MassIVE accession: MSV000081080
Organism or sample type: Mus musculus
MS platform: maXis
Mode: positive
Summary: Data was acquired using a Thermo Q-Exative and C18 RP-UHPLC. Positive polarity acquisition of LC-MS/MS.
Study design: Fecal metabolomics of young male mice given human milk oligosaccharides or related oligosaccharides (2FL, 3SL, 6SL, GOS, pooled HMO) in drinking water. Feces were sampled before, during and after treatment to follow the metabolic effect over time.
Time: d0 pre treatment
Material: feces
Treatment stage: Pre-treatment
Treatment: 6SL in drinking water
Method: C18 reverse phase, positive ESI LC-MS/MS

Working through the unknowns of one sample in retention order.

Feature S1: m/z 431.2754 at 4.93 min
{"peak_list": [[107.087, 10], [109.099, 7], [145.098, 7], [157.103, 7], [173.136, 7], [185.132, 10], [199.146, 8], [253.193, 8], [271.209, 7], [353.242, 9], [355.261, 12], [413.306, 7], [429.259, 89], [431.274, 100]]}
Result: Ion formula C24H40NaO5+; adduct and structure open.

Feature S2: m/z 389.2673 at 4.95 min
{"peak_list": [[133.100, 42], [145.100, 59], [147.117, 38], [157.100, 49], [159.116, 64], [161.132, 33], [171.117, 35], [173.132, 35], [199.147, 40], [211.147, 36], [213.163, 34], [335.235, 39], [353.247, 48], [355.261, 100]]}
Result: Ion formula C24H37O4+; adduct and structure open. Class: Steroids and steroid derivatives.
Peak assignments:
353.247 = C24H33O2+ loss of 2 H2O
335.235 = C24H31O+ loss of 3 H2O
213.163 = C16H21+ loss of C8H16O4
211.147 = C16H19+ loss of C8H18O4
199.147 = C15H19+ loss of C9H18O4
173.132 = C13H17+
161.132 = C12H17+
159.116 = C12H15+
157.100 = C12H13+
147.117 = C11H15+
145.100 = C11H13+
133.100 = C10H13+

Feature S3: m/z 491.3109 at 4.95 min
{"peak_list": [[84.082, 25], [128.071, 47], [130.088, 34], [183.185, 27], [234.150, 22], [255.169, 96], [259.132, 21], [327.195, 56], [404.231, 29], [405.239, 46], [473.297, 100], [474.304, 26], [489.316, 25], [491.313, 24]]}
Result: Best ion formula, uncertain: C27H43N2O6+. This scan alone may not settle the call.

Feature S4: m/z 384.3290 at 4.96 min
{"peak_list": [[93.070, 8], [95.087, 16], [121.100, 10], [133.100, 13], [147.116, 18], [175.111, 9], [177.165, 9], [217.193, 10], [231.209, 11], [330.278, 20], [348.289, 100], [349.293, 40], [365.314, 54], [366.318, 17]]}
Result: Fragments with one fitting formula: 147.116 C11H15+, 133.100 C10H13+, 121.100 C9H13+.

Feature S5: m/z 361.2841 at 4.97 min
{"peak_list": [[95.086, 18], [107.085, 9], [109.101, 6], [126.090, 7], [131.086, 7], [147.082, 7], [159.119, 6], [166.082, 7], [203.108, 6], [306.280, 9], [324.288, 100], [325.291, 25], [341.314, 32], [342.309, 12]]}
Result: Ion formula C22H37N2O2+; adduct and structure open. This scan alone may not settle the call. Much of the strong signal is not assigned to this ion.

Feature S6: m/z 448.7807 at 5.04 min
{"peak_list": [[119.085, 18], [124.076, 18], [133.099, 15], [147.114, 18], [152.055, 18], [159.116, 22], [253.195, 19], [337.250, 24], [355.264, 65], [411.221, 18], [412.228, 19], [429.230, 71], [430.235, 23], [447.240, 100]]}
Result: Fragments with one fitting formula: 159.116 C12H15+, 119.085 C9H11+.

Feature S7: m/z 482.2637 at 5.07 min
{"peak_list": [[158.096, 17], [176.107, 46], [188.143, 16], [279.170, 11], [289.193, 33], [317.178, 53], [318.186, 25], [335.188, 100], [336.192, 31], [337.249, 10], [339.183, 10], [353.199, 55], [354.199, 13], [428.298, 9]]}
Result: Fragments with one fitting formula: 158.096 C11H12N+.

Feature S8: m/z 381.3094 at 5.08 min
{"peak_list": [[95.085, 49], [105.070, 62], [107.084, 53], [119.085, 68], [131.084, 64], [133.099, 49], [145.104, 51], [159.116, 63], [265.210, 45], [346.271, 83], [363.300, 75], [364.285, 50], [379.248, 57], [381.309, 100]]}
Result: Best ion formula, uncertain: C22H41N2O3+. This scan alone may not settle the call.

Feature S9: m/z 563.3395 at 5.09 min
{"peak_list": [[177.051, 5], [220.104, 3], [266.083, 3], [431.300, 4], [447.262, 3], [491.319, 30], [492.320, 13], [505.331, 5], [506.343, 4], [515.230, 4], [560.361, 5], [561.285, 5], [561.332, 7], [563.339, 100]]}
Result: Best ion formula, uncertain: C27H48N4NaO7+. This scan alone may not settle the call.
Peak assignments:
491.319 = C24H44N4NaO5+ loss of C3H4O2
177.051 = C8H10NaO3+

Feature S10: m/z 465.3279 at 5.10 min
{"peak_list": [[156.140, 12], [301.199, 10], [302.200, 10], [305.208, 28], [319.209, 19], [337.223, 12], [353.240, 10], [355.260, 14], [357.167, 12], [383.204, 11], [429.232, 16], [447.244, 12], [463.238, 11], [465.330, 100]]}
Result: No confident match or formula.

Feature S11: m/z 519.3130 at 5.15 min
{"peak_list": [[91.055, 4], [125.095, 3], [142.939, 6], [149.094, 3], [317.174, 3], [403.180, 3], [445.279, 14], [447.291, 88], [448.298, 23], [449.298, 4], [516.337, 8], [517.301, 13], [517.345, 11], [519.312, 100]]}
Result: C24H48NaO10+; most likely C24H48O10 as [M+Na]+. No structure assigned. Class: Carboxylic acids and derivatives. This scan alone may not settle the call.
Possible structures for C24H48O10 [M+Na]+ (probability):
0.16 CC(O)COC(C)COC(C)COC(C)COC(C)COC(C)COC(C)COCCC(=O)O
0.03 CC(O)COC(C)COC(C)COC(C)COC(C)COC(C)COC(C)COC(C)C(=O)O (in silico)
0.81 none of these
Peak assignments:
519.312 = precursor
447.291 = C21H44NaO8+ loss of C3H4O2
445.279 = C23H41O8+ loss of CH7NaO2
91.055 = C7H7+

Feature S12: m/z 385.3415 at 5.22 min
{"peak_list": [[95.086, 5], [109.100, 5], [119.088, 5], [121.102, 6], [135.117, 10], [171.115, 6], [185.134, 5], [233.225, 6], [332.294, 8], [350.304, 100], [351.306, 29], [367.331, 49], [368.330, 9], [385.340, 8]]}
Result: Best ion formula, uncertain: C22H45N2O3+. This scan alone may not settle the call.
Peak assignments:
385.340 = precursor
367.331 = C22H43N2O2+ loss of H2O
350.304 = C22H40NO2+ loss of H2O + NH3
332.294 = C22H38NO+ loss of 2 H2O + NH3
135.117 = C10H15+

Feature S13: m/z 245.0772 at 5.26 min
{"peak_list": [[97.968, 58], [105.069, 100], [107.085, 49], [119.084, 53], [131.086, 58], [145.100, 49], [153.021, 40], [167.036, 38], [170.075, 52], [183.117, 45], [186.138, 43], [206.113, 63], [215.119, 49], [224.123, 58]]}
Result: Best ion formula, uncertain: C12H14NaO4+. This scan alone may not settle the call. Much of the strong signal is not assigned to this ion.

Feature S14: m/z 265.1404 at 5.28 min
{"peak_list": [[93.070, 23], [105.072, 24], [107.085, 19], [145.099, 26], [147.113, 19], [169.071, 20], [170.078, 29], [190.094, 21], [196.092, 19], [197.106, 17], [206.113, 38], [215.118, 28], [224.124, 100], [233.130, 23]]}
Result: Fragments with one fitting formula: 107.085 C8H11+.

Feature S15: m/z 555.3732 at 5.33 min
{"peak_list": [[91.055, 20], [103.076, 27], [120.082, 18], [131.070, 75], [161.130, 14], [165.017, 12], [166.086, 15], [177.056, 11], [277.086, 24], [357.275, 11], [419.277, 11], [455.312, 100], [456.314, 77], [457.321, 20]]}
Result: Fragments with one fitting formula: 131.070 C6H11O3+.
